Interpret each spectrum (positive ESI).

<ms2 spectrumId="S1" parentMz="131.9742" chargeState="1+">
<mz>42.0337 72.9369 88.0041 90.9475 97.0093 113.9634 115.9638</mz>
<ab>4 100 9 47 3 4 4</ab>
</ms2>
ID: Reads as inorganic or metal-containing ion. Estimated probability 0.80. Retention 0.1 min. Energy setting: 35.

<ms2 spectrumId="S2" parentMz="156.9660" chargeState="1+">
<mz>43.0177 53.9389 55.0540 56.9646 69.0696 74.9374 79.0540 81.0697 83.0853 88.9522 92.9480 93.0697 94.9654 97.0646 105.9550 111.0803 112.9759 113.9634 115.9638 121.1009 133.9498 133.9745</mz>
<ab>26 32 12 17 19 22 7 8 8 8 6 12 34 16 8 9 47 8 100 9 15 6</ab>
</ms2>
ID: Mass differences fit CO2 to 112.9759. Formula: undetermined. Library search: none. Retention 0.1 min. Energy setting: 20.

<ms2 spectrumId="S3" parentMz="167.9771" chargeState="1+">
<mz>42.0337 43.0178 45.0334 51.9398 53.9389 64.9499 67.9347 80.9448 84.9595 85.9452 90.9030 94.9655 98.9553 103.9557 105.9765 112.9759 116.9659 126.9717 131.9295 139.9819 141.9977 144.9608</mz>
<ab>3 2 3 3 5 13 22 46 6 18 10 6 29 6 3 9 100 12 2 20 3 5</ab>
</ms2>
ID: Reads as inorganic or metal-containing ion. Estimated probability 0.80. Retention 0.1 min. Energy setting: 35.

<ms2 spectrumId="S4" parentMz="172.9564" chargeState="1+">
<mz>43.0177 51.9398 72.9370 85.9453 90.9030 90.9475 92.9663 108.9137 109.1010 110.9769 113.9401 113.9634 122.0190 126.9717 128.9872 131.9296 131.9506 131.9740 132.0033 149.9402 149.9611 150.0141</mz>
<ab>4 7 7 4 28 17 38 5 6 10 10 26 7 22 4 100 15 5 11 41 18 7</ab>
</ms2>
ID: Reads as inorganic or metal-containing ion. Estimated probability 0.65. The spectrum may be mixed. Retention 0.2 min. Energy setting: 20.

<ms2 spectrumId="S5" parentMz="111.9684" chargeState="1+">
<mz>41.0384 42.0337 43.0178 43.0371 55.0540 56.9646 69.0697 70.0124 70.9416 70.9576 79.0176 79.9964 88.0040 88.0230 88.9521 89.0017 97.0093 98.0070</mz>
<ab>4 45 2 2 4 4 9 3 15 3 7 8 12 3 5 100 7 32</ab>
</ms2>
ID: Formula: undetermined. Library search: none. Retention 0.2 min. Energy setting: 20.

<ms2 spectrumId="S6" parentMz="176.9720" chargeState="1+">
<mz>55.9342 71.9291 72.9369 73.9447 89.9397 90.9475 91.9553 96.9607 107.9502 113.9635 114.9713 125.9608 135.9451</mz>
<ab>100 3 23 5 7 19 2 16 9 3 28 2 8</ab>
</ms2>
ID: Reads as inorganic or metal-containing ion. Estimated probability 0.80. Retention 0.2 min. Energy setting: 35.

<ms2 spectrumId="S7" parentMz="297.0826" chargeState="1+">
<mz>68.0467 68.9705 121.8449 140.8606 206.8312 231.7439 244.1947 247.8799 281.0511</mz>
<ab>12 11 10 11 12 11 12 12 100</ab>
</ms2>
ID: Reads as siloxane background ion. A better scan would help confirm this. Estimated probability 0.93. Retention 0.2 min. Energy setting: 20.

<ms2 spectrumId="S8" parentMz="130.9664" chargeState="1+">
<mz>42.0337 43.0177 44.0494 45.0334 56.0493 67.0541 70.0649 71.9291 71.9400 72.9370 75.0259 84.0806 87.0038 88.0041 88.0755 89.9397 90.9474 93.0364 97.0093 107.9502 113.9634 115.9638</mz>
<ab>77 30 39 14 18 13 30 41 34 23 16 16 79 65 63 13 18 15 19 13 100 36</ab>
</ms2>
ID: Likely iron adduct ion: FeC2H5NO2+. A better scan would help confirm this. Estimated probability 0.95. Retention 0.2 min. Energy setting: 35.

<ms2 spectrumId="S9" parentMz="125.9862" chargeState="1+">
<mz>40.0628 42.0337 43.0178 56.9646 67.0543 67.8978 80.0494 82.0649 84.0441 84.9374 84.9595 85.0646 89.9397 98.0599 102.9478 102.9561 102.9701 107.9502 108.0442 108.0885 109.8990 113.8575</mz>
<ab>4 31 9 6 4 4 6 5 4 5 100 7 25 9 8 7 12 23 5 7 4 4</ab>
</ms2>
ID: Reads as inorganic or metal-containing ion. Estimated probability 0.80. Retention 0.2 min. Energy setting: 20.

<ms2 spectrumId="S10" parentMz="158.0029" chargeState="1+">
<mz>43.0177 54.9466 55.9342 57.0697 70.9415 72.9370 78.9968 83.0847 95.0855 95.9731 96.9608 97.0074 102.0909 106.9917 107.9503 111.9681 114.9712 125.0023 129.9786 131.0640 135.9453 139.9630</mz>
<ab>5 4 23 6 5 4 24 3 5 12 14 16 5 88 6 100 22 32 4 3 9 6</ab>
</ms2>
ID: Low-mass fragments fit 43.0177 C2H3O+. Formula: undetermined. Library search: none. Retention 0.3 min. Energy setting: 20.

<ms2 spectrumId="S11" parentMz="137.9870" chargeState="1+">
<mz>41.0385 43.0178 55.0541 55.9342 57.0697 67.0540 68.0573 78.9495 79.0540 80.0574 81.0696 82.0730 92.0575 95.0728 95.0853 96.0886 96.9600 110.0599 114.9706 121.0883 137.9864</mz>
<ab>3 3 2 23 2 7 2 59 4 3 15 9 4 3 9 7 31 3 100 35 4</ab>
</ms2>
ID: Formula: undetermined. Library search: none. Retention 0.4 min. Energy setting: 35.

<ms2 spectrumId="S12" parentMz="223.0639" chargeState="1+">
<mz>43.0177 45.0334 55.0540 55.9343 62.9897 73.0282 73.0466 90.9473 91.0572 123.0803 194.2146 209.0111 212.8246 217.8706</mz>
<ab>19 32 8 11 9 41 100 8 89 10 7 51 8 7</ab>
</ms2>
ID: Reads as metal adduct ion. Estimated probability 0.91. Retention 0.5 min. Energy setting: 45.

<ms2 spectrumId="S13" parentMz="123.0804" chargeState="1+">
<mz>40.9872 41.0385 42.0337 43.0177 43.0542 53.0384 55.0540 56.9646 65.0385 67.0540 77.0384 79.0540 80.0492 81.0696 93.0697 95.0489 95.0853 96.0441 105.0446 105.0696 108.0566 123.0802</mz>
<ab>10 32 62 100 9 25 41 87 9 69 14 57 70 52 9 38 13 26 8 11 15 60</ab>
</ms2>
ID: C8H11O+; most likely C8H10O as [M+H]+. No structure assigned. Estimated probability 0.74. Retention 0.5 min. Energy setting: 45.
Peak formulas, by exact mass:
  41.0385 C3H5+ (C5H6O lost)
  43.0177 C2H3O+ (C6H8 lost)
  43.0542 C3H7+ (C5H4O lost)
  53.0384 C4H5+ (C4H6O lost)
  55.0540 C4H7+ (C4H4O lost)
  65.0385 C5H5+ (C3H6O lost)
  67.0540 C5H7+ (C3H4O lost)
  77.0384 C6H5+ (C2H6O lost)
  79.0540 C6H7+ (C2H4O lost)
  81.0696 C6H9+ (C2H2O lost)
  93.0697 C7H9+ (CH2O lost)
  95.0489 C6H7O+ (C2H4 lost)
  95.0853 C7H11+ (CO lost)
  105.0696 C8H9+ (H2O lost)
  108.0566 C7H8O+•
  123.0802 C8H11O+ (precursor)

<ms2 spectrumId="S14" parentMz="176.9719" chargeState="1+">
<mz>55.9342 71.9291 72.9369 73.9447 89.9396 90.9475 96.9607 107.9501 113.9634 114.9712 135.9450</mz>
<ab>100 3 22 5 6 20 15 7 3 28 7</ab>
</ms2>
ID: Reads as inorganic or metal-containing ion. Estimated probability 0.80. Retention 0.8 min. Energy setting: 35.

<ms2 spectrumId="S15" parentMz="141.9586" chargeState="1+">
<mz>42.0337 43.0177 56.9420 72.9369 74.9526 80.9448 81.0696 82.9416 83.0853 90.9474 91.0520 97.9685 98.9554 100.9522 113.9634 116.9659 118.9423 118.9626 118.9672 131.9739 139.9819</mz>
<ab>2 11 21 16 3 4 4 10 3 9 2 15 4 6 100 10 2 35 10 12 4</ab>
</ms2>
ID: Reads as inorganic or metal-containing ion. Estimated probability 0.80. Retention 0.8 min. Energy setting: 20.

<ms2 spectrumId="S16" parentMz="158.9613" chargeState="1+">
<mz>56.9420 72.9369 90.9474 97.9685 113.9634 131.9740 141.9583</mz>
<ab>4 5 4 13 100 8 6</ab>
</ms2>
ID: Reads as inorganic or metal-containing ion. Estimated probability 0.80. Retention 0.8 min. Energy setting: 20.

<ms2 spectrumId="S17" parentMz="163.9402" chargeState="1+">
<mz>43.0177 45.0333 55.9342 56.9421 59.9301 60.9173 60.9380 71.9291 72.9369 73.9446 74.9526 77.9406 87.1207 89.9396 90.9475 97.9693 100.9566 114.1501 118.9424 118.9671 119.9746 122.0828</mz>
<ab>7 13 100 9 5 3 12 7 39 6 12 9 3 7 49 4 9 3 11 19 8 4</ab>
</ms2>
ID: Reads as inorganic or metal-containing ion. Estimated probability 0.80. Retention 0.8 min. Energy setting: 35.

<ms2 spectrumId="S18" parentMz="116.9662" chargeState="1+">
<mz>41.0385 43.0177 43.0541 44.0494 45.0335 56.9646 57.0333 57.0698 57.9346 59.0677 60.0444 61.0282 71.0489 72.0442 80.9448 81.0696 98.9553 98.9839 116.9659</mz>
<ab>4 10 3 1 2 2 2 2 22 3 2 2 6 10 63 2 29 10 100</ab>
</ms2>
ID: Reads as inorganic or metal-containing ion. A better scan would help confirm this. Estimated probability 0.78. Retention 0.8 min. Energy setting: 35.

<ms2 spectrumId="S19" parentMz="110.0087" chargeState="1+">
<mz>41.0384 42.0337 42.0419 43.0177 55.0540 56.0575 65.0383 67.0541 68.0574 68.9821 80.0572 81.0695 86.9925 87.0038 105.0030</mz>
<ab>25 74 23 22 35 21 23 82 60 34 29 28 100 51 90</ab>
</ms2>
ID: Low-mass fragments fit 43.0177 C2H3O+. Formula: undetermined. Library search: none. Retention 0.9 min. Energy setting: 35.

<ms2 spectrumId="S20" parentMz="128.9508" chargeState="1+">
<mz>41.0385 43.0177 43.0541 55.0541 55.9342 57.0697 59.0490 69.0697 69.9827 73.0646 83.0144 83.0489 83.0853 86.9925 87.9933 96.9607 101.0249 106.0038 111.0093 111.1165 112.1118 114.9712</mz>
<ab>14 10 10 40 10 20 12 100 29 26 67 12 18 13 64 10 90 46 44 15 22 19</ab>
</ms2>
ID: Formula: undetermined. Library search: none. The spectrum may be mixed. Retention 0.9 min. Energy setting: 20.

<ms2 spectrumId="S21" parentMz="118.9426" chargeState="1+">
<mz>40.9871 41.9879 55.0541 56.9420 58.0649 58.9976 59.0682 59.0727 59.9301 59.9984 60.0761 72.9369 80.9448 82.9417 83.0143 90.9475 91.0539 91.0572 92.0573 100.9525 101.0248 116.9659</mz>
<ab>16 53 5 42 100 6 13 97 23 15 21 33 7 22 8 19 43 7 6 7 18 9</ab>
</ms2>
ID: Mass differences fit CO to 90.9475, CH2O2 to 72.9369. Formula: undetermined. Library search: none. Retention 0.9 min. Energy setting: 35.

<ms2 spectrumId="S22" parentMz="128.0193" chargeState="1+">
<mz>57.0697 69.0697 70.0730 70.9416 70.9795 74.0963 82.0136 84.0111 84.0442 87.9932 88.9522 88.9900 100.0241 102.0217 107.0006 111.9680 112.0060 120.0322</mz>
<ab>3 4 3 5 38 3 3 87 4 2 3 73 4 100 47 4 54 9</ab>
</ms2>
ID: Likely magnesium adduct ion: MgC3H6NO3+. A better scan would help confirm this. Estimated probability 0.90. Retention 0.9 min. Energy setting: 20.

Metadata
Source: Homo sapiens
Instrument: Thermo Orbitrap Fusion Lumos Tribrid
Health: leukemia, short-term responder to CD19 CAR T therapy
Treatment: rapamycin (mTOR inhibitor)
Material: CAR-T cells
Method: reversed-phase positive mode
Sample metadata: outcome: Short term responders
Study: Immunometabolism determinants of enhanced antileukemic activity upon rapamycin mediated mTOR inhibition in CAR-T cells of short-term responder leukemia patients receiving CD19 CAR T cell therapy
